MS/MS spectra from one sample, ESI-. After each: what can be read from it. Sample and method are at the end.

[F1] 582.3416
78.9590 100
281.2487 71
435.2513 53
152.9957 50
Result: Best ion formula, uncertain: C27H53NO10P-. This scan alone may not settle the call. Estimated probability 0.79. Retention 1.7 min. Collision energy 40.
Peaks:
- 78.9590 = O3P-
- 152.9957 = C3H6O5P-
- 281.2487 = C18H33O2-
- 435.2513 = C21H40O7P-
Chance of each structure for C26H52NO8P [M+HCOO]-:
- CCCCCCCCCCCCCCCCCC(=O)NCCOP(=O)(O)OCC(O)COC(=O)CC (8%)
- CCCCCCCCCCCCC(=O)OCC(O)COP(=O)(O)OCCNC(=O)CCCCCCC (3%)
- CCCCCCCCCCCCCCC(=O)OCC(O)COP(=O)(O)OCCNC(=O)CCCCC (3%)
- other (86%)

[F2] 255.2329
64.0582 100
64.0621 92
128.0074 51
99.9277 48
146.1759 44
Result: Composition C16H31O2-; not identified further. May be an in-source fragment. Some main peaks are unassigned, so the spectrum may be mixed. Retention 1.7 min. Collision energy 40.

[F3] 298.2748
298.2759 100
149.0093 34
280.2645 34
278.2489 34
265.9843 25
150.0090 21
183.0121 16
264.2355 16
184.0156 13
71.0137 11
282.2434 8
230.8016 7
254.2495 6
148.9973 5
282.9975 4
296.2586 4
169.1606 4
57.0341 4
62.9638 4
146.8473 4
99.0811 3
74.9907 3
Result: Likely formula C18H37NO2 ([M-H]-, ion C18H36NO2-). The spectrum may be mixed. Retention 1.7 min. Collision energy 40.

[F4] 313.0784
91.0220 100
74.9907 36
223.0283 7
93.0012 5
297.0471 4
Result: Tentative formulas, best first: C11H21O6S2- (score 0.86, explains 93%). The first would be C11H22O6S2 as [M-H]-. If C11H21O6S2-: fragment formulas: 297.0471 C10H17O6S2-, 223.0283 C7H11O6S-, 93.0012 C2H5O2S-, 91.0220 C3H7OS-, 74.9907 C2H3OS-. Retention 1.7 min. Collision energy 40.

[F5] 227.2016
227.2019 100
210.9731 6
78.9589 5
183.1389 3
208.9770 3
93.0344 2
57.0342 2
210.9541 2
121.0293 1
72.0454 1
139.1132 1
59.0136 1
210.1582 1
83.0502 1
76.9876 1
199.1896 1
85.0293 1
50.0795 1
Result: Composition C14H27O2-; not identified further. This scan alone may not settle the call. Retention 1.7 min. Collision energy 40.

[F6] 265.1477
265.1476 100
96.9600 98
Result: Likely Dodecyl sulfate, CCCCCCCCCCCCOS(=O)(=O)O or a close isomer (C12H26O4S, [M-H]-). Likely class: Organic sulfuric acids and derivatives. Estimated probability 0.71. Retention 1.7 min. Collision energy 40.
Peaks:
- 96.9600 = HO4S-
- 265.1476 = C12H25O4S- precursor
Chance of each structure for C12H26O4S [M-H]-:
- Dodecyl sulfate, CCCCCCCCCCCCOS(=O)(=O)O (36%)
- other (64%)

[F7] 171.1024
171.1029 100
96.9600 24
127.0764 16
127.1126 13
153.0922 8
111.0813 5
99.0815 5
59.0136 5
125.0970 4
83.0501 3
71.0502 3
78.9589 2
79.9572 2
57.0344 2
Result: Composition C9H15O3-; not identified further. May be an in-source fragment. Estimated probability 1.00. The spectrum may be mixed. Retention 1.7 min. Collision energy 40.
Peaks:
- 57.0344 = C3H5O-
- 59.0136 = C2H3O2-
- 71.0502 = C4H7O-
- 83.0501 = C5H7O- loss of C4H8O2
- 99.0815 = C6H11O- loss of C3H4O2
- 111.0813 = C7H11O- loss of C2H4O2
- 125.0970 = C8H13O- loss of CH2O2
- 127.0764 = C7H11O2- loss of C2H4O
- 127.1126 = C8H15O- loss of CO2
- 153.0922 = C9H13O2- loss of H2O
- 171.1029 = C9H15O3- precursor

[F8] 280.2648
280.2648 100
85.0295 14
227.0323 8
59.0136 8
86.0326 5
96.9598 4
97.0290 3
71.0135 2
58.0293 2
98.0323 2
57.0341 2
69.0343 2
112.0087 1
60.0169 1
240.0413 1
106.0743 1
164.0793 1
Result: Best ion formula, uncertain: C18H34NO-. May be an in-source fragment. Retention 1.7 min. Collision energy 40.

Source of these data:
Instrument: Thermo Q Exactive HF-X Orbitrap
Study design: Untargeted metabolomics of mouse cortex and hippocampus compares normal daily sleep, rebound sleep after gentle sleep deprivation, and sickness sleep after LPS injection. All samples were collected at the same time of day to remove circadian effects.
Sample metadata: run type: pooled QC; method: data-dependent MS/MS, negative mode; chromatography: HILIC; SeQuant ZIC- pHILIC (150 x 2.1mm,5um); material: Brain
Data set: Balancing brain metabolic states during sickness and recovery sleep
